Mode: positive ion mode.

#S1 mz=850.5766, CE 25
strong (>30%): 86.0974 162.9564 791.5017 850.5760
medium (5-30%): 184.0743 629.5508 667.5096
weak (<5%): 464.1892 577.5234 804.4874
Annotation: Ion formula probably C46H86KNO8P+. This ion alone may not settle the call. tR 10.7 min.
Annotated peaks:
m/z 86.0974 C5H12N+
m/z 162.9564 C2H5KO4P+
m/z 577.5234 C37H69O4+
m/z 850.5760 C46H86KNO8P+ (precursor)

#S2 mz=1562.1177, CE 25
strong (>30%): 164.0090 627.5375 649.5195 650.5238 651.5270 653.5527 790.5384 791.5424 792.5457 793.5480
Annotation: Ion formula probably C86H160N2NaO16P2+. This ion alone may not settle the call. Much of the strong signal is not assigned to this ion. tR 10.6 min.

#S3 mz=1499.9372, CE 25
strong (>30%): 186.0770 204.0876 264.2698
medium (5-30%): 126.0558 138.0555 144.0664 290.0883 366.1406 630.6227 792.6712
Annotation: Ion formula probably C73H135N4O27+. This ion alone may not settle the call. tR 10.7 min.
Annotated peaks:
m/z 126.0558 C6H8NO2+
m/z 138.0555 C7H8NO2+
m/z 144.0664 C6H10NO3+
m/z 186.0770 C8H12NO4+
m/z 204.0876 C8H14NO5+
m/z 290.0883 C9H14N4O7+•

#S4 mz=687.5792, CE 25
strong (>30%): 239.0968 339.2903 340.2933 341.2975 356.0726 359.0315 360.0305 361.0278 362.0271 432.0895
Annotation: Ion formula probably C43H76NO5+. The selected precursor is its M+1 isotope peak. tR 10.9 min.

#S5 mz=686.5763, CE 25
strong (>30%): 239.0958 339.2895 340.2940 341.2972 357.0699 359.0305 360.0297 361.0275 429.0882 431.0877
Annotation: The ion is C43H76NO5+. This scan alone may not settle the call. tR 10.9 min.

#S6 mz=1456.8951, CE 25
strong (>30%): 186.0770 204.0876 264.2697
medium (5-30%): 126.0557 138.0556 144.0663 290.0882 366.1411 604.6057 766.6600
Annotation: Likely formula C71H129N3O27 ([M+H]+, ion C71H130N3O27+). tR 10.7 min.
Annotated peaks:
m/z 126.0557 C6H8NO2+
m/z 138.0556 C7H8NO2+
m/z 144.0663 C6H10NO3+
m/z 186.0770 C8H12NO4+
m/z 204.0876 C8H14NO5+
Possible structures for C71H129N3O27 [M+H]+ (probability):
CCCCCCCCCCCCCC=CC(O)C(COC1OC(CO)C(OC2OC(CO)C(OC3OC(CO)C(O)C(O)C3NC(C)=O)C(OC3(C(=O)O)CC(O)C(NC(=O)CO)C(C(O)C(O)CO)O3)C2O)C(O)C1O)NC(=O)CCCCCCCCCCCCCCCCCCCCC 46%
none of these 54%

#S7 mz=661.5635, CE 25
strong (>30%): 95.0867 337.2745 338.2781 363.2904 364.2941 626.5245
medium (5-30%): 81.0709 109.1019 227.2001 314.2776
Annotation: The ion is C41H74NO5+. The selected precursor is its M+1 isotope peak. tR 10.9 min.

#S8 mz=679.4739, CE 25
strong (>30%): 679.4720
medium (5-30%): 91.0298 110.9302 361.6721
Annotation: The ion is C41H68KO5+. This ion alone may not settle the call. tR 10.9 min.

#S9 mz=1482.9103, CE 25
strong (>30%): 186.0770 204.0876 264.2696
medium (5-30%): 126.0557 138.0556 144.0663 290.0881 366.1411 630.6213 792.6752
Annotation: Likely formula C73H131N3O27 ([M+H]+, ion C73H132N3O27+). tR 10.7 min.
Annotated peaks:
m/z 126.0557 C6H8NO2+
m/z 138.0556 C7H8NO2+
m/z 144.0663 C6H10NO3+
m/z 186.0770 C8H12NO4+
m/z 204.0876 C8H14NO5+
Possible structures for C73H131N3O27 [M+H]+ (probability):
CCCCCCCCC=CCCCCCCCCCCCCCC(=O)NC(COC1OC(CO)C(OC2OC(CO)C(OC3OC(CO)C(O)C(O)C3NC(C)=O)C(OC3(C(=O)O)CC(O)C(NC(=O)CO)C(C(O)C(O)CO)O3)C2O)C(O)C1O)C(O)C=CCCCCCCCCCCCCC 10%
none of these 90%

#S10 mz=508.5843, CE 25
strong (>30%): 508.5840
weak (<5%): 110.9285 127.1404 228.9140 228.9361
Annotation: Reads as inorganic or metal-containing ion. tR 10.9 min.

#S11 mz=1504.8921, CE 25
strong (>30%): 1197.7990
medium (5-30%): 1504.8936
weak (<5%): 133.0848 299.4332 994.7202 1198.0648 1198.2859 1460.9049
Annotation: Likely formula C73H131N3O27 ([M+Na]+, ion C73H131N3NaO27+). This ion alone may not settle the call. tR 10.7 min.

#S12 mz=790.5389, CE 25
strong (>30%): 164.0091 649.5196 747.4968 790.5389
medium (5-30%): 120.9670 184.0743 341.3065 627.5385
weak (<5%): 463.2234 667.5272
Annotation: Ion formula probably C43H78NNaO8P+. This scan alone may not settle the call. tR 10.6 min.

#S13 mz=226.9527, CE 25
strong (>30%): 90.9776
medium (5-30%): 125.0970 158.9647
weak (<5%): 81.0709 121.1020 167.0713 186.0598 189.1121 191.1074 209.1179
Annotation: Probably not a sample metabolite as such: salt cluster ion, C3HO4F3Na3+. tR 10.9 min.

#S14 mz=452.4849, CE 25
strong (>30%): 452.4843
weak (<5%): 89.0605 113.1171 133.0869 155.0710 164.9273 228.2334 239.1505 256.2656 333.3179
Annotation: Ion formula probably C30H62NO+. tR 10.8 min.

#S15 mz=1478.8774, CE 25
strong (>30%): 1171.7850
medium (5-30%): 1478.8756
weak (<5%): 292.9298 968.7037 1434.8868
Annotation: Likely formula C71H129N3O27 ([M+Na]+, ion C71H129N3NaO27+). tR 10.7 min.
Annotated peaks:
m/z 968.7037 C47H99N3NaO15+
m/z 1478.8756 C71H129N3NaO27+ (precursor)
Possible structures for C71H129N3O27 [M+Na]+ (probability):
CCCCCCCCCCCCCC=CC(O)C(COC1OC(CO)C(OC2OC(CO)C(OC3OC(CO)C(O)C(O)C3NC(C)=O)C(OC3(C(=O)O)CC(O)C(NC(=O)CO)C(C(O)C(O)CO)O3)C2O)C(O)C1O)NC(=O)CCCCCCCCCCCCCCCCCCCCC 46%
none of these 54%

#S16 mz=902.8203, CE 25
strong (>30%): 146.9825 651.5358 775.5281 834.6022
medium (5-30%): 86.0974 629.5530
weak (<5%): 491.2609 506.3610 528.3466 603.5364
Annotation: The ion is C57H108NO6+. This scan alone may not settle the call. Much of the strong signal is not assigned to this ion. tR 10.7 min.

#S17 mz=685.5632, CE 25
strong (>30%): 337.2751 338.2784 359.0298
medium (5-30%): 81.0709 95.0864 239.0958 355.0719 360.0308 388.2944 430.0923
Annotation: Ion formula probably C43H74NO5+. The selected precursor is its M+1 isotope peak. tR 10.8 min.

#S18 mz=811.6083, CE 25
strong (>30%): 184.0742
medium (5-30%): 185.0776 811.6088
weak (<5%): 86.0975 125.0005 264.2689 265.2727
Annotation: Lipid PC 38:4 (C46H84NO8P, [M+H]+); chains and positions are not fixed. The selected precursor is its M+1 isotope peak. tR 10.7 min.

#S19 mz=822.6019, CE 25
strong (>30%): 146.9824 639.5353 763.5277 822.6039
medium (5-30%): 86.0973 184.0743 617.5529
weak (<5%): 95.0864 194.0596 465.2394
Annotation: The ion is C45H86NNaO8P+. This ion alone may not settle the call. tR 10.8 min.

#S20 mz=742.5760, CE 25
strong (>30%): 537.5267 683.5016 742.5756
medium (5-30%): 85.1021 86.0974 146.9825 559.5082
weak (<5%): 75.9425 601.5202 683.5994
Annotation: The ion is C40H82NNaO7P+. This ion alone may not settle the call. tR 10.8 min.

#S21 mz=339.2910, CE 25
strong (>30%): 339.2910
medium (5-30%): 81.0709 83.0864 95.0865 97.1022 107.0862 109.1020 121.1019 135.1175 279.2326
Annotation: The ion is C21H39O3+. May be an in-source fragment. tR 10.9 min.
Annotated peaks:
m/z 81.0709 C6H9+
m/z 83.0864 C6H11+
m/z 95.0865 C7H11+
m/z 97.1022 C7H13+
m/z 107.0862 C8H11+
m/z 109.1020 C8H13+
m/z 121.1019 C9H13+
m/z 135.1175 C10H15+
m/z 339.2910 C21H39O3+ (precursor)

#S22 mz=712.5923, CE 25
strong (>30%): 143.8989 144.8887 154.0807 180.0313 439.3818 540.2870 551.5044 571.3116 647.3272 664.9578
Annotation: The ion is C45H78NO5+. This scan alone may not settle the call. Much of the strong signal is not assigned to this ion. tR 10.9 min.

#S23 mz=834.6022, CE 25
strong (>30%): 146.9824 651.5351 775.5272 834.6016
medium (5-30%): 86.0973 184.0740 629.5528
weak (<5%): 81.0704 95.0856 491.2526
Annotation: Ion formula probably C46H86NNaO8P+. tR 10.8 min.

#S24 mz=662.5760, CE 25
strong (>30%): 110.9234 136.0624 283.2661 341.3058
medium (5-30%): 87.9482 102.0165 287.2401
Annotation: Ion formula probably C41H76NO5+. tR 10.7 min.

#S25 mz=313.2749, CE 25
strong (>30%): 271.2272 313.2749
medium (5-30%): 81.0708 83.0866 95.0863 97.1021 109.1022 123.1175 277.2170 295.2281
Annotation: The ion is C19H37O3+. tR 10.9 min.
Annotated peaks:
m/z 81.0708 C6H9+
m/z 83.0866 C6H11+
m/z 95.0863 C7H11+
m/z 97.1021 C7H13+
m/z 109.1022 C8H13+
m/z 123.1175 C9H15+
m/z 313.2749 C19H37O3+ (precursor)

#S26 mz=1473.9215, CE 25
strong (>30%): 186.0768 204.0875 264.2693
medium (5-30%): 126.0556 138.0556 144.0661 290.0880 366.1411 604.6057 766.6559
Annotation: Ion formula probably C71H133N4O27+. tR 10.8 min.
Annotated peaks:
m/z 126.0556 C6H8NO2+
m/z 138.0556 C7H8NO2+
m/z 144.0661 C6H10NO3+
m/z 186.0768 C8H12NO4+
m/z 204.0875 C8H14NO5+
m/z 366.1411 C12H22N4O9+•

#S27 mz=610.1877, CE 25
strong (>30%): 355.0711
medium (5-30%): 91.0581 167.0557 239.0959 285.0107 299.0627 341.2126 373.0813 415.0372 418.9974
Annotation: Reads as siloxane background ion. tR 10.9 min.

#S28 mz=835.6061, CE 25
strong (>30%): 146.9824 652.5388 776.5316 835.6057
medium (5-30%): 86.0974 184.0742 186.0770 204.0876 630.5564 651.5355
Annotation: Likely the lipid PC 40:6 (C48H84NO8P, [M+H]+). The selected precursor is its M+1 isotope peak. tR 10.7 min.

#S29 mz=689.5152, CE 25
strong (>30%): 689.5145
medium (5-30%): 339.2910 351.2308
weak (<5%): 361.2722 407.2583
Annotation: The ion is C43H70NaO5+. This ion alone may not settle the call. tR 10.9 min.

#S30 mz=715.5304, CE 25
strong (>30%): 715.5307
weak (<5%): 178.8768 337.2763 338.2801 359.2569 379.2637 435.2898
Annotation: Ion formula probably C45H72NaO5+. tR 10.8 min.
Annotated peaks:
m/z 337.2763 C21H37O3+
m/z 379.2637 C24H36NaO2+
m/z 435.2898 C27H40NaO3+
m/z 715.5307 C45H72NaO5+ (precursor)

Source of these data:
Organism or sample type: Mus musculus
Acquired on: Thermo Q Exactive Plus Orbitrap
Study design: Hepatic lipidomics in mice tests how overexpressed LBP (LBP knock-in) changes liver lipid composition on normal or 16-week high-fat diet. A second set compares wild-type mice after 24 h fasting with and without 3 h N-acetylcysteine treatment.
Method: positive mode, reversed phase C18
Genotype: LBP overexpression knock-in (LBP KI/KI)
Time: 16 weeks
Material: liver
Treatment: normal diet
Project: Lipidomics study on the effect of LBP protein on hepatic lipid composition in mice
